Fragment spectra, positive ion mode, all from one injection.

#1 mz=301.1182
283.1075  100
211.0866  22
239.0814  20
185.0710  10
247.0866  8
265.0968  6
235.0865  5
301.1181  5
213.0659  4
Tentatively 3,4,5-trihydroxy-1-(9H-pyrido[3,4-b]indol-1-yl)pentan-1-one, O=C(CC(O)C(O)CO)c1nccc2c1[nH]c1ccccc12 (C16H16N2O4, [M+H]+). Retention 1.7 min.
Chance of each structure for C16H16N2O4 [M+H]+: 3,4,5-trihydroxy-1-(9H-pyrido[3,4-b]indol-1-yl)pentan-1-one, O=C(CC(O)C(O)CO)c1nccc2c1[nH]c1ccccc12 0.64; 3,4,5-trihydroxy-2-(9H-pyrido[3,4-b]indol-1-yl)pentanal, O=CC(c1nccc2c1[nH]c1ccccc12)C(O)C(O)CO 0.03; not listed 0.33

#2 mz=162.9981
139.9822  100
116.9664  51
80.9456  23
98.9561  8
Reads as inorganic or metal-containing ion. Retention 1.7 min.

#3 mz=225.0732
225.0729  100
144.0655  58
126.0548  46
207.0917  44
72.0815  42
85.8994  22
Best ion formula, uncertain: C9H14NaO5+. This ion alone may not settle the call. Retention 1.7 min.

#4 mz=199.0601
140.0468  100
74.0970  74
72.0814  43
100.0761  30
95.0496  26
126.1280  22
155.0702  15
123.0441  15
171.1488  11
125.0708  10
Likely Syringic acid, COc1cc(C(=O)O)cc(OC)c1O (C9H10O5, [M+H]+). Retention 1.7 min.

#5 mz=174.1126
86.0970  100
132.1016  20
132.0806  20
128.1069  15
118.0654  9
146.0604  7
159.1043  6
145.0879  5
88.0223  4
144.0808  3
[M+H]+ of C8H15NO3; a weak lead is N-acetyl-l-leucine, CC(=O)NC(CC(C)C)C(=O)O or something close to it. Retention 1.7 min.
Chance of each structure for C8H15NO3 [M+H]+: N-acetyl-l-leucine, CC(=O)NC(CC(C)C)C(=O)O 0.57; N-Acetyl-allo-isoleucine, CCC(C)C(NC(C)=O)C(=O)O 0.06; not listed 0.37

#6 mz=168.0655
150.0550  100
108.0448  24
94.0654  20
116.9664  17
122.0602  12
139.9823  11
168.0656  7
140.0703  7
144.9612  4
C8H10NO3+; most likely C8H9NO3 as [M+H]+. No structure assigned. Retention 1.8 min.

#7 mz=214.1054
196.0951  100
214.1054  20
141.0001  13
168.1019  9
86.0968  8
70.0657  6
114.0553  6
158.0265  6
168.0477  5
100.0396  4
C8H17NNaO4+; most likely C8H17NO4 as [M+Na]+. No structure assigned. Retention 1.8 min.

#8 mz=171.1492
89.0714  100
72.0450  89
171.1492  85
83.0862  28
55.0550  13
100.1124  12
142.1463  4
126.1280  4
C9H19N2O+; most likely C9H18N2O as [M+H]+. No structure assigned. Retention 1.8 min.
Chance of each structure for C9H18N2O [M+H]+: 3-Cyclohexyl-1,1-dimethylurea, CN(C)C(=O)NC1CCCCC1 0.14; not listed 0.86

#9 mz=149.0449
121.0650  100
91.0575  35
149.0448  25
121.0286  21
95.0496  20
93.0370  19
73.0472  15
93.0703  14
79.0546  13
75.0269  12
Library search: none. No formula scored well. Small ions: 95.0496 C6H7O+, 79.0546 C6H7+. Retention 1.8 min.

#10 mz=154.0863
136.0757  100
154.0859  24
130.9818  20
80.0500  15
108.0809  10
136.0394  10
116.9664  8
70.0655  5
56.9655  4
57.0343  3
C8H12NO2+; most likely C8H11NO2 as [M+H]+. No structure assigned. Retention 1.9 min.
Chance of each structure for C8H11NO2 [M+H]+: 1-[5-(hydroxymethyl)-1H-pyrrol-2-yl]propan-1-one, CCC(=O)c1ccc(CO)[nH]1 0.07; 4-(1H-pyrrol-2-yl)butanoic acid, O=C(O)CCCc1ccc[nH]1 0.04; not listed 0.89

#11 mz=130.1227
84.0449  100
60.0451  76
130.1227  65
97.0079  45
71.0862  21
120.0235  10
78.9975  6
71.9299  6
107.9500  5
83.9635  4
C7H16NO+; most likely C7H15NO as [M+H]+. No structure assigned. Retention 1.9 min.

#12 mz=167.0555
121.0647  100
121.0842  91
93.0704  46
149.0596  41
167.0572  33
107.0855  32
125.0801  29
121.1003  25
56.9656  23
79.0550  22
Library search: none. No formula scored well. Retention 2.0 min.

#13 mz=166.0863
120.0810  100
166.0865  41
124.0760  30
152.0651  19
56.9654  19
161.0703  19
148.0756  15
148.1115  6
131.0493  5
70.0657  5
C9H12NO2+; most likely C9H11NO2 as [M+H]+. No structure assigned. Retention 2.0 min.
Chance of each structure for C9H11NO2 [M+H]+: Phenylalanine, NC(Cc1ccccc1)C(=O)O 0.13; not listed 0.87

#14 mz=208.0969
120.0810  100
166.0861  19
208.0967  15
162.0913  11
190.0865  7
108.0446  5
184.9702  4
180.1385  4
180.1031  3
Likely N-acetylphenylalanine, CC(=O)NC(Cc1ccccc1)C(=O)O (C11H13NO3, [M+H]+). Likely class: Carboxylic acids and derivatives. Retention 2.0 min.
Chance of each structure for C11H13NO3 [M+H]+: N-acetylphenylalanine, CC(=O)NC(Cc1ccccc1)C(=O)O 0.89; not listed 0.11

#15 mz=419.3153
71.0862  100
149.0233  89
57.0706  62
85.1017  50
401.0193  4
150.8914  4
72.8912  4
C26H43O4+; most likely C26H42O4 as [M+H]+. No structure assigned. Likely class: Benzene and substituted derivatives. Retention 2.0 min.
Chance of each structure for C26H42O4 [M+H]+: Diisononyl phthalate, CC(C)CCCCCCOC(=O)c1ccccc1C(=O)OCCCCCCC(C)C 0.30; Bis(3,5,5-trimethylhexyl) phthalate, CC(CCOC(=O)c1ccccc1C(=O)OCCC(C)CC(C)(C)C)CC(C)(C)C 0.05; bis(2,4-dimethylheptyl) benzene-1,2-dicarboxylate, CCCC(C)CC(C)COC(=O)c1ccccc1C(=O)OCC(C)CC(C)CCC 0.03; not listed 0.62

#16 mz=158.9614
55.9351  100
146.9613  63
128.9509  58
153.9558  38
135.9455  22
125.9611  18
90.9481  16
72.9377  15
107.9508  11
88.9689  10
Reads as inorganic or metal-containing ion. Retention 2.0 min.

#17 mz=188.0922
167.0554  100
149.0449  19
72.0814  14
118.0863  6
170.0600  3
Reads as siloxane background ion. Retention 2.0 min.

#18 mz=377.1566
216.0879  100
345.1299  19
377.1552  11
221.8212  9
Tentatively COC(=O)NC(CCc1c(C)nc2n(C)c3nc[nH]c3c(=O)n12)C(=O)OC (C16H20N6O5, [M+H]+). This scan alone may not settle the call. Retention 2.0 min.
Chance of each structure for C16H20N6O5 [M+H]+: COC(=O)NC(CCc1c(C)nc2n(C)c3nc[nH]c3c(=O)n12)C(=O)OC 0.69; not listed 0.31

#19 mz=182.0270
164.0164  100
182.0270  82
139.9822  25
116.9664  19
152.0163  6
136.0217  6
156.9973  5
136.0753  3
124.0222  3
C8H8NO2S+; most likely C8H7NO2S as [M+H]+. No structure assigned. Retention 2.0 min.
Chance of each structure for C8H7NO2S [M+H]+: OCc1ccc(-c2nccs2)o1 (in silico) 0.21; not listed 0.79

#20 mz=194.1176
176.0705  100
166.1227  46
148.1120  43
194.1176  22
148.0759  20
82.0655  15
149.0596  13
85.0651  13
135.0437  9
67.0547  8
The ion is C11H16NO2+. Retention 2.1 min.

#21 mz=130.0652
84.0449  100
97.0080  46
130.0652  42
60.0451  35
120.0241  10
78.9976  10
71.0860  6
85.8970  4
Best ion formula, uncertain: C9H8N+. This scan alone may not settle the call. Much of the strong signal is not assigned to this ion. Retention 2.1 min.

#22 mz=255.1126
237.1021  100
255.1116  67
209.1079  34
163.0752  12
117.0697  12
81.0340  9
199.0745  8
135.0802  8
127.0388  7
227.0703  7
C15H15N2O2+; most likely C15H14N2O2 as [M+H]+. No structure assigned. Retention 2.1 min.
Chance of each structure for C15H14N2O2 [M+H]+: Oxopropaline G, Cc1cnc(C(=O)CCO)c2[nH]c3ccccc3c12 0.09; O=C(O)CCCc1nccc2c1[nH]c1ccccc12 (in silico) 0.06; 3-benzo[g]quinoxalin-3-ylpropane-1,2-diol, OCC(O)Cc1cnc2cc3ccccc3cc2n1 0.04; Cc1cc(CO)[nH]c1C=C1C(=O)Nc2ccccc21 0.03; CC(O)c1cccc2nc3c(CO)cccc3nc12 (in silico) 0.03; not listed 0.75

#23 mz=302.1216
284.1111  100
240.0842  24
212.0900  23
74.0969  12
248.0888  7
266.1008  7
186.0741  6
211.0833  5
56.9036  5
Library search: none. Formula candidates: C11H21NNaO7+ (score 0.76, explains 80%). The first would be C11H21NO7 as [M+Na]+. Neutral losses: H2O to 284.1111. Small ions: 74.0969 C4H12N+. Retention 2.1 min.

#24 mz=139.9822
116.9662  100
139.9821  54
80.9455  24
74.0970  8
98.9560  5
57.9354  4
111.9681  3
Reads as inorganic or metal-containing ion. Retention 2.2 min.

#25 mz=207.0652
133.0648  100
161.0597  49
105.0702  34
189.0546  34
C11H11O4+; most likely C11H10O4 as [M+H]+. No structure assigned. Retention 2.2 min.

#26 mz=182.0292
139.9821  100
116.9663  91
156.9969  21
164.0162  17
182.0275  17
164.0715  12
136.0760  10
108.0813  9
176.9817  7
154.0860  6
Reads as inorganic or metal-containing ion. Retention 2.2 min.

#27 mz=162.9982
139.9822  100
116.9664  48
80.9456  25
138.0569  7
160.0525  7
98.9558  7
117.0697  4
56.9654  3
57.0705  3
Reads as inorganic or metal-containing ion. Retention 2.3 min.

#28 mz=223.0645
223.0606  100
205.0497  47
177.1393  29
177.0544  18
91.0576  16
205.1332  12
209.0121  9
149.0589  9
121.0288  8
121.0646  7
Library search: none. No formula scored well. Small ions: 121.0646 C8H9O+. Retention 2.3 min.

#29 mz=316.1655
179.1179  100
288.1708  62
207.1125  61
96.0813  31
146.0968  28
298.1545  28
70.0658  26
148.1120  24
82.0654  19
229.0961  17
C17H22N3O3+; most likely C17H21N3O3 as [M+H]+. No structure assigned. Retention 2.3 min.

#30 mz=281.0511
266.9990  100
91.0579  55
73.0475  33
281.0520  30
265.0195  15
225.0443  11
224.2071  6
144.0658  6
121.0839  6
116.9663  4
Reads as siloxane background ion. Retention 2.3 min.

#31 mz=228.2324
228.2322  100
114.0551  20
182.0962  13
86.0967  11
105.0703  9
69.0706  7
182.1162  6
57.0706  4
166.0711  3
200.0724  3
Best ion formula, uncertain: C14H30NO+. Retention 2.3 min.

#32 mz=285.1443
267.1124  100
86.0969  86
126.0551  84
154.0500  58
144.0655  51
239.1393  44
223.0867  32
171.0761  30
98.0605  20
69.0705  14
Best ion formula, uncertain: C13H21N2O5+. Retention 2.4 min.
Chance of each structure for C13H20N2O5 [M+H]+: CCC(C)C(NC(=O)CCN1C(=O)CCC1=O)C(=O)O 0.06; CCC(C)C(NC(=O)C(C)N1C(=O)CCC1=O)C(=O)O 0.04; not listed 0.90

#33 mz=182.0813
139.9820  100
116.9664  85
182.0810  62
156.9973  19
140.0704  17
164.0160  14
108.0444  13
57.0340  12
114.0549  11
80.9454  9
Best ion formula, uncertain: C9H12NO3+. Much of the strong signal is not assigned to this ion. Retention 2.4 min.

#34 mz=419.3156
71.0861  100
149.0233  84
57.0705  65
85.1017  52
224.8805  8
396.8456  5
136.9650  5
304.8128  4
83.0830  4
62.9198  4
C26H43O4+; most likely C26H42O4 as [M+H]+. No structure assigned. Likely class: Benzene and substituted derivatives. Retention 2.4 min.
Chance of each structure for C26H42O4 [M+H]+: Diisononyl phthalate, CC(C)CCCCCCOC(=O)c1ccccc1C(=O)OCCCCCCC(C)C 0.30; Bis(3,5,5-trimethylhexyl) phthalate, CC(CCOC(=O)c1ccccc1C(=O)OCCC(C)CC(C)(C)C)CC(C)(C)C 0.05; bis(2,4-dimethylheptyl) benzene-1,2-dicarboxylate, CCCC(C)CC(C)COC(=O)c1ccccc1C(=O)OCC(C)CC(C)CCC 0.03; not listed 0.62

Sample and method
Listed for the study as a whole: Botrytis cinerea, Bacillus subtilis
Instrument: Q Exactive HF
Method: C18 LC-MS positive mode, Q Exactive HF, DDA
Title: Botrytis-Bacillus - Interaction
Keywords: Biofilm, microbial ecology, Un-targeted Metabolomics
